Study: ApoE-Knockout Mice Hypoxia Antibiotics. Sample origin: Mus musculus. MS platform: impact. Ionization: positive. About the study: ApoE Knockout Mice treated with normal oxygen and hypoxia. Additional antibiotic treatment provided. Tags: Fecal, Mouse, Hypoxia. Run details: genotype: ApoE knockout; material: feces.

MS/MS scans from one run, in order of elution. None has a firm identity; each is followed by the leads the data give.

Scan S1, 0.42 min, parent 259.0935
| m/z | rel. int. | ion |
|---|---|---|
| 84.0433 | 100 | C4H6NO+ |
| 95.0175 | 12 |  |
| 102.0554 | 16 | C4H8NO2+ |
| 110.0710 | 20 |  |
| 112.0494 | 17 |  |
| 125.0047 | 15 |  |
| 126.0670 | 24 |  |
| 130.0508 | 86 | C5H8NO3+ |
| 131.0519 | 11 |  |
| 143.0543 | 11 |  |
| 148.0621 | 43 | C8H8N2O+• |
| 150.0571 | 10 |  |
| 195.0809 | 13 |  |
| 197.0494 | 14 |  |
Result: The ion is C10H15N2O6+. Class: Carboxylic acids and derivatives. This scan alone may not settle the call. Estimated probability 0.96.

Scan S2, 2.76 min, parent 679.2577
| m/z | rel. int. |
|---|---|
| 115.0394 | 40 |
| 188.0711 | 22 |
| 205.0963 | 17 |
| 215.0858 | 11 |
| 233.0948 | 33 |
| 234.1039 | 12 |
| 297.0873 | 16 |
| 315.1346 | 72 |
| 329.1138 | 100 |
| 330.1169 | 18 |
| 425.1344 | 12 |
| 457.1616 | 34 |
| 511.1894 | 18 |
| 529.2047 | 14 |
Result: By mass alone: 115.0394 C5H7O3+.

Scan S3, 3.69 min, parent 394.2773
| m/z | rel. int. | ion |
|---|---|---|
| 81.0685 | 24 |  |
| 93.0692 | 53 | C7H9+ |
| 95.0857 | 100 | C7H11+ |
| 105.0699 | 39 | C8H9+ |
| 107.0856 | 90 | C8H11+ |
| 109.1009 | 43 | C8H13+ |
| 121.1010 | 98 | C9H13+ |
| 122.0265 | 31 | C3H8NO2S+ |
| 123.1157 | 43 |  |
| 135.1178 | 75 | C10H15+ |
| 147.1182 | 35 |  |
| 149.1328 | 72 | C11H17+ |
| 161.1340 | 27 |  |
| 163.1496 | 25 |  |
Result: Tentatively S-geranylgeranyl-cysteine, CC(C)=CCCC(C)=CCCC(C)=CCCC(C)=CCSCC(N)C(=O)O (C23H39NO2S, [M+H]+). Class: Prenol lipids. Estimated probability 0.55.
Structure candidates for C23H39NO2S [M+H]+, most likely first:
  S-geranylgeranyl-cysteine, CC(C)=CCCC(C)=CCCC(C)=CCCC(C)=CCSCC(N)C(=O)O: 0.55
  CC(C)=CCCC(C)=CCC(C=C(C)CCC=C(C)C)SCC(N)C(=O)O: 0.06
  CC(C)=CCCC(C)=CCCC(C)=CCCC(C)=CCNC(CS)C(=O)O: 0.05
  CC(C)=CCCC(C)=CCCC(C)=CCCC(C)=CCOC(=O)C(N)CS: 0.03
  none of these: 0.31

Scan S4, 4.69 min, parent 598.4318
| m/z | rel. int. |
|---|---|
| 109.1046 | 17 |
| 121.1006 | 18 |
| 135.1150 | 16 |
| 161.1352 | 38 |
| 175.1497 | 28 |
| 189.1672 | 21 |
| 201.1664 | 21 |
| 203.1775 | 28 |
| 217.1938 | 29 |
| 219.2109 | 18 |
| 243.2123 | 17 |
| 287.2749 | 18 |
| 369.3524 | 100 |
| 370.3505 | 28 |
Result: Not annotated.

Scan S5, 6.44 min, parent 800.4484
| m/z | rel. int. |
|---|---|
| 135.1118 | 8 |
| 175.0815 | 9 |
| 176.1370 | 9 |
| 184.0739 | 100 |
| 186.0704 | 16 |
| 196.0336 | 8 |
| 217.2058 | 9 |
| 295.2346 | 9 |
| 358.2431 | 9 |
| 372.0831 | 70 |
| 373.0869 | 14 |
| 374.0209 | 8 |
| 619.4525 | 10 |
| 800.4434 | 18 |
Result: By mass alone: 135.1118 C5H15N2O2+.

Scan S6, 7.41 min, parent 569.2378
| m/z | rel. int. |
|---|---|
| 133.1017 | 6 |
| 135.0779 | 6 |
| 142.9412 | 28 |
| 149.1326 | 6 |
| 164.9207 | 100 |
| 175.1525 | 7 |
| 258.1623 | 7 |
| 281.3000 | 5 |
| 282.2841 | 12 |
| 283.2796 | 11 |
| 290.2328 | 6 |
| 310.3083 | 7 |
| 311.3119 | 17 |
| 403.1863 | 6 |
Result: By mass alone: 149.1326 C11H17+, 133.1017 C10H13+.
